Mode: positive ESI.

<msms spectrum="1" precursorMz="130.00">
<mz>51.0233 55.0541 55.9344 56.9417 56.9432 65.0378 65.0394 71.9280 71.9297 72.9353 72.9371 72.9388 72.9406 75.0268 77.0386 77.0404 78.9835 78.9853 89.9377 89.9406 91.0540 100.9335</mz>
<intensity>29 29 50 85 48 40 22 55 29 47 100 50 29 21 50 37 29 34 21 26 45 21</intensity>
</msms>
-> No confident formula. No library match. RT = 2 s

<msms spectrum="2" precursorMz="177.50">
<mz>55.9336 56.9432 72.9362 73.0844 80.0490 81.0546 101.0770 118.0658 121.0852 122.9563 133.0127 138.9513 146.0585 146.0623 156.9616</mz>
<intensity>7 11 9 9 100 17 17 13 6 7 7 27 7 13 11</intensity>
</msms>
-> Reads as inorganic or metal-containing ion. This scan alone may not settle the call. Confidence 0.78. RT = 116 s

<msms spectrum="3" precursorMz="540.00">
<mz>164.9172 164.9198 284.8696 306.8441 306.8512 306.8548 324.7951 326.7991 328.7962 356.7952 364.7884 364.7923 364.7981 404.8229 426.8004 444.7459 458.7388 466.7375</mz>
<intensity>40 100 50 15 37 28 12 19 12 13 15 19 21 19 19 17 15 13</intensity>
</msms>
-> Reads as inorganic or metal-containing ion. This scan alone may not settle the call. Confidence 0.78. RT = 23 s

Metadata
Source given for the study: Water
Study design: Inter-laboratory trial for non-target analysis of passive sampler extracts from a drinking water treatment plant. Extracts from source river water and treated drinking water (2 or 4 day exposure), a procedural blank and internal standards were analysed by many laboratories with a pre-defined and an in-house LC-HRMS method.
Method: in-house method, reversed-phase LC-HRMS
Material: river water passive sampler extract
Keywords: Network
